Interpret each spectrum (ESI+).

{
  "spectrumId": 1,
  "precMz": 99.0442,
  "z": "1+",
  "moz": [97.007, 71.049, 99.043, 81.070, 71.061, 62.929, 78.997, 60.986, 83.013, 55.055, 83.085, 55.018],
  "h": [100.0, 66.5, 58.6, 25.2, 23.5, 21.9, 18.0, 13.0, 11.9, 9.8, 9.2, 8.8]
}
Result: Tentative composition C5H7O2+. Eluted at 1.9 min.

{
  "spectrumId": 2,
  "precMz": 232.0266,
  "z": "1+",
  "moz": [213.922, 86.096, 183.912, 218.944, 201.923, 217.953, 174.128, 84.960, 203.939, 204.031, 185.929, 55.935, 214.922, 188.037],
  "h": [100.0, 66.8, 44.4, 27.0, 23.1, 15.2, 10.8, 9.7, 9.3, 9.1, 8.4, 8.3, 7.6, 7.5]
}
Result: Reads as inorganic or metal-containing ion. Eluted at 2.0 min.

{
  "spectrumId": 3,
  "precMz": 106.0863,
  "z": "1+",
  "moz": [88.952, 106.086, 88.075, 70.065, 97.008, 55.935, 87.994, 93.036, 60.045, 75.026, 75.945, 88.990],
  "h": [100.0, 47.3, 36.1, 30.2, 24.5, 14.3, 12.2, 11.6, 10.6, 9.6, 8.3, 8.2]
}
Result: The ion is C4H12NO2+. Much of the strong signal is not assigned to this ion. Eluted at 2.3 min.

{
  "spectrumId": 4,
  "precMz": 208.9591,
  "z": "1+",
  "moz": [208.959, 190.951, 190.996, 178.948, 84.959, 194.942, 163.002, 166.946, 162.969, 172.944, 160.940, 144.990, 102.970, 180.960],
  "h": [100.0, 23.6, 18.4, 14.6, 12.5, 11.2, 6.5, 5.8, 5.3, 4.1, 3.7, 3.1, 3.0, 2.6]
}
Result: Reads as inorganic or metal-containing ion. Eluted at 2.3 min.

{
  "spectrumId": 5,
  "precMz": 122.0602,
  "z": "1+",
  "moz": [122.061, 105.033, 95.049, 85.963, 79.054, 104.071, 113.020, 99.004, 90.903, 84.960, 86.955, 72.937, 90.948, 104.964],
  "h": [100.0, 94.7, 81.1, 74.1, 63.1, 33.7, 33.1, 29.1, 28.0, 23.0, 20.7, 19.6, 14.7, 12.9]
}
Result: The ion is C7H8NO+. Eluted at 2.3 min.

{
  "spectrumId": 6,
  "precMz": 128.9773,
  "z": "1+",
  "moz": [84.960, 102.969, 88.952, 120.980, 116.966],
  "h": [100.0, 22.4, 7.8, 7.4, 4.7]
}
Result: Reads as inorganic or metal-containing ion. Eluted at 2.4 min.

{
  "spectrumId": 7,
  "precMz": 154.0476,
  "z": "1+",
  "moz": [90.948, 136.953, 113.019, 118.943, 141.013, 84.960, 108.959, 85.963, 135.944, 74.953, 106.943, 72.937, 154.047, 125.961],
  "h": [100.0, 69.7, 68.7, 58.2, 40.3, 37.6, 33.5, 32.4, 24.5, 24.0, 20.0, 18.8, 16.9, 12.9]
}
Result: Reads as inorganic or metal-containing ion. Eluted at 2.4 min.

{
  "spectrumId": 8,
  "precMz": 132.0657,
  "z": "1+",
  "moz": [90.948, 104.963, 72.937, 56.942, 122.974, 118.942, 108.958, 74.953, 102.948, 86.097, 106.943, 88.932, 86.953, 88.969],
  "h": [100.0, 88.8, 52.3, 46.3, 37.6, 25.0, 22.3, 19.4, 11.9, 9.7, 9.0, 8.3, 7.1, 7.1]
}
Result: Reads as inorganic or metal-containing ion. Eluted at 2.5 min.

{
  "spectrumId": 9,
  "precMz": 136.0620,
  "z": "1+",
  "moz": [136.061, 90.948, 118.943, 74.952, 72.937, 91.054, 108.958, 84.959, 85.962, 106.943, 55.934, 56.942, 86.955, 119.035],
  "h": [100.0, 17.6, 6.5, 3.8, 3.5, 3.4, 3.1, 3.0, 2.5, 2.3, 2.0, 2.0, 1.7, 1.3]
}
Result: Reads as inorganic or metal-containing ion. Eluted at 2.6 min.

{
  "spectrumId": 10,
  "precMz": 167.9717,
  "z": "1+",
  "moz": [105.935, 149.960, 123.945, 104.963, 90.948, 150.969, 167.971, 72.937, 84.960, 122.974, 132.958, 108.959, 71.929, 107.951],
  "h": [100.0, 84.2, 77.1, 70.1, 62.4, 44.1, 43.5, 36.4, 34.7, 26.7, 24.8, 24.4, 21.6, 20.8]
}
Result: Reads as inorganic or metal-containing ion. Eluted at 2.6 min.

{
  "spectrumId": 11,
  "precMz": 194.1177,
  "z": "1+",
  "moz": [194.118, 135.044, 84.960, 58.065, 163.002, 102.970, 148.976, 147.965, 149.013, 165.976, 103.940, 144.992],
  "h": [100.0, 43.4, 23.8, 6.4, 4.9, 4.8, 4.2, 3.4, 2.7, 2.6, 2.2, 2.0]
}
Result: Tentative composition C11H16NO2+. This spectrum alone may not be enough to confirm it. Eluted at 2.7 min.
Peak formulas, by exact mass: 194.118 = precursor; 135.044 = C8H7O2+ (loss of C3H9N); 58.065 = C3H8N+
Possible structures for C11H16NO2 [M]+ (probability): (4-carboxyphenyl)methyl-trimethylazanium, C[N+](C)(C)Cc1ccc(C(=O)O)cc1, p=0.38; (3-carboxyphenyl)methyl-trimethylazanium, C[N+](C)(C)Cc1cccc(C(=O)O)c1, p=0.03; something else, p=0.59

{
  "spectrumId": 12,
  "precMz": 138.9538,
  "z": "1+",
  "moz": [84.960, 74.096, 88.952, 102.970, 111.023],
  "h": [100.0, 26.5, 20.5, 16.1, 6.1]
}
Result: Reads as inorganic or metal-containing ion. Eluted at 2.7 min.

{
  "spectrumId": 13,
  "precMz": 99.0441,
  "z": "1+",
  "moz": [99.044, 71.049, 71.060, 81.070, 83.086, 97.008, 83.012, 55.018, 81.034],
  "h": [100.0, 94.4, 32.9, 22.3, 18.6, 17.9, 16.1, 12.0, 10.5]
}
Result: Tentative composition C5H7O2+. Eluted at 2.7 min.
Peak formulas, by exact mass: 99.044 = precursor; 83.012 = C4H3O2+ (loss of CH4); 81.034 = C5H5O+ (loss of H2O); 71.049 = C4H7O+ (loss of CO); 55.018 = C3H3O+ (loss of C2H4O)

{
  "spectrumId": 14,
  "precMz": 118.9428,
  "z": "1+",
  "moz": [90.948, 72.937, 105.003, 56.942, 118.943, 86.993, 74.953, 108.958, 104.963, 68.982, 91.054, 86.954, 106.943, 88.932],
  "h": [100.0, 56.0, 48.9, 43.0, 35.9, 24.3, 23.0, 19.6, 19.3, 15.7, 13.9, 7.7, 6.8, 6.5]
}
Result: Reads as inorganic or metal-containing ion. Eluted at 2.8 min.

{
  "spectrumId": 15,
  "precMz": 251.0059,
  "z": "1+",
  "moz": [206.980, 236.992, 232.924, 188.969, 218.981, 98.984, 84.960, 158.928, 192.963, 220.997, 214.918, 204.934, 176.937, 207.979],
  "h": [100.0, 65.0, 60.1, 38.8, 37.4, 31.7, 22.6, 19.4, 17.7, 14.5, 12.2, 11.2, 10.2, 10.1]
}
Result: Reads as inorganic or metal-containing ion. Eluted at 2.8 min.

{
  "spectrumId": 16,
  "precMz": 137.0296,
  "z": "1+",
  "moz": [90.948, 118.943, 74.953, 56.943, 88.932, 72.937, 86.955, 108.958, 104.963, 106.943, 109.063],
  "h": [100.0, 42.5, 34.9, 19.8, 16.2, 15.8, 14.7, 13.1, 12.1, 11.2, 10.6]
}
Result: Reads as inorganic or metal-containing ion. Eluted at 2.8 min.

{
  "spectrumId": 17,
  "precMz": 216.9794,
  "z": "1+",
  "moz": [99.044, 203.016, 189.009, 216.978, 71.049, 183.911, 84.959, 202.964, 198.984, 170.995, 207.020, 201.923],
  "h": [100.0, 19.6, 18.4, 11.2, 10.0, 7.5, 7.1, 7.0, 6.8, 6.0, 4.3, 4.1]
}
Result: Not annotated. Eluted at 2.8 min.

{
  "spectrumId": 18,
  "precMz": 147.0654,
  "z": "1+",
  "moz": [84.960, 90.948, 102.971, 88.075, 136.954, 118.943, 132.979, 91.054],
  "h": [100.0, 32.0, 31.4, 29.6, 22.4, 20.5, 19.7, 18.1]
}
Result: Unassigned. Eluted at 2.9 min.

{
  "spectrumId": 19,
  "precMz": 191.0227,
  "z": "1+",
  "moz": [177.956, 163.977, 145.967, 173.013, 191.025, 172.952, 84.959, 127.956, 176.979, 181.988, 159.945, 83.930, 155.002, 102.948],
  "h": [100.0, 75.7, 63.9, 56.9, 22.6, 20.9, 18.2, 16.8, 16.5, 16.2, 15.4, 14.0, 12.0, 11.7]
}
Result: Reads as inorganic or metal-containing ion. Eluted at 2.9 min.

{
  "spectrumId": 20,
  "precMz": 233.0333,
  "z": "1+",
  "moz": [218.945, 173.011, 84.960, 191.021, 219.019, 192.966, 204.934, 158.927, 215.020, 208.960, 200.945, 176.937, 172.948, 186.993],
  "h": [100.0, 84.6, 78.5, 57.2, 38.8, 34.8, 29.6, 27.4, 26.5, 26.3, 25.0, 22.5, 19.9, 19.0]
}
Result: Reads as inorganic or metal-containing ion. Eluted at 2.9 min.

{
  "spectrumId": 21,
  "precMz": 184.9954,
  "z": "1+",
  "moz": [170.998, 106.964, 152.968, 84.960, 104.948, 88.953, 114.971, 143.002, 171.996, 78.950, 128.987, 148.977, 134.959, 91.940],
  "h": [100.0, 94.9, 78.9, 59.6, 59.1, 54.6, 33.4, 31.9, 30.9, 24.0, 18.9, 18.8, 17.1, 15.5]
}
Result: Reads as inorganic or metal-containing ion. Eluted at 2.9 min.

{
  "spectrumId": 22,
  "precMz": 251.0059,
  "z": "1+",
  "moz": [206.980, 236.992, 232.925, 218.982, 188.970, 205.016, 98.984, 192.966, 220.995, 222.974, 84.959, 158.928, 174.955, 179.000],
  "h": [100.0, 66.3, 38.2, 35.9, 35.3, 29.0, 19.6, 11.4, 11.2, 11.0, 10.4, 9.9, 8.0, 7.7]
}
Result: Reads as inorganic or metal-containing ion. Eluted at 3.2 min.

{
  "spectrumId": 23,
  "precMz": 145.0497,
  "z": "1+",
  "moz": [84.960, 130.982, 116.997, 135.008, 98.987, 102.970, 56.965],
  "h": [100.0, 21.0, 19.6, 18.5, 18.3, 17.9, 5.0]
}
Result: Tentative composition C6H9O4+. Much of the strong signal is not assigned to this ion. Eluted at 3.2 min.

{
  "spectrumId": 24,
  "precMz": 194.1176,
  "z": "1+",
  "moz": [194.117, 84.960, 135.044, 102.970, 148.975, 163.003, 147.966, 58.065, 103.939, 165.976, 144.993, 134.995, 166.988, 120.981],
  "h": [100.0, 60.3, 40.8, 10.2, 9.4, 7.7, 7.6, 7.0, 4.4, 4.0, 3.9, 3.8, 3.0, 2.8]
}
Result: The ion is C11H16NO2+. This scan alone may not settle the call. Eluted at 3.2 min.

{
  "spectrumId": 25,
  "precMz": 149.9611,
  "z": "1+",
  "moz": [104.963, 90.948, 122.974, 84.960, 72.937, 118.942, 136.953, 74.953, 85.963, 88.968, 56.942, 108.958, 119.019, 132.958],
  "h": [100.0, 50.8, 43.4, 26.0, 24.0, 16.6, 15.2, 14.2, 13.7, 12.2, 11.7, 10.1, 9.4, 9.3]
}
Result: Reads as inorganic or metal-containing ion. Eluted at 3.3 min.

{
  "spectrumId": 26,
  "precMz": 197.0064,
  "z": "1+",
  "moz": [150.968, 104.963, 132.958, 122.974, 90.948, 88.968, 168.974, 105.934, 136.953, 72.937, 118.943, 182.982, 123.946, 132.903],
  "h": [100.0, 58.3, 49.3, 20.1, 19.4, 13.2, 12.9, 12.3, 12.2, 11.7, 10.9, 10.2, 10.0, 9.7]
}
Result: Reads as inorganic or metal-containing ion. Eluted at 3.3 min.

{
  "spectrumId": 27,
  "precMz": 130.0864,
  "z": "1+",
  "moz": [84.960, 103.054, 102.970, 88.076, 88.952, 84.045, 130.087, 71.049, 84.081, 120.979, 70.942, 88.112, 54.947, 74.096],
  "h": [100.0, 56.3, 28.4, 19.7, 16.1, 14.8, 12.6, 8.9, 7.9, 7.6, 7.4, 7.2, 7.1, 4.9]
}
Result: Likely formula C6H11NO2 ([M+H]+, ion C6H12NO2+). Much of the strong signal is not assigned to this ion. Eluted at 3.4 min.

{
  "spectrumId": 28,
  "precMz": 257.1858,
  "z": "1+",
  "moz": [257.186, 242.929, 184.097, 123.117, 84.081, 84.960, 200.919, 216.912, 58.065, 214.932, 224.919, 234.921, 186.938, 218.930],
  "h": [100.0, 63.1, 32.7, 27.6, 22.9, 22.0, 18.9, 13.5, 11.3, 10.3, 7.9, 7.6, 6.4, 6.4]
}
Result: Likely formula C13H24N2O3 ([M+H]+, ion C13H25N2O3+). Eluted at 3.4 min.

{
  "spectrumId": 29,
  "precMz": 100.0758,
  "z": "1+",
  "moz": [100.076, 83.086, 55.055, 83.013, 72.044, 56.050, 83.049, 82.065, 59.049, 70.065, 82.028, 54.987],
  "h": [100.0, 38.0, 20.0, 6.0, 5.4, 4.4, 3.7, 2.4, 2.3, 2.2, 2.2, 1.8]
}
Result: The ion is C5H10NO+. Possibly formed in the source. Eluted at 3.4 min.

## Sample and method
Sample origin: Mus musculus
Instrument: Q Exactive HF
Material: pancreatic islets
Study: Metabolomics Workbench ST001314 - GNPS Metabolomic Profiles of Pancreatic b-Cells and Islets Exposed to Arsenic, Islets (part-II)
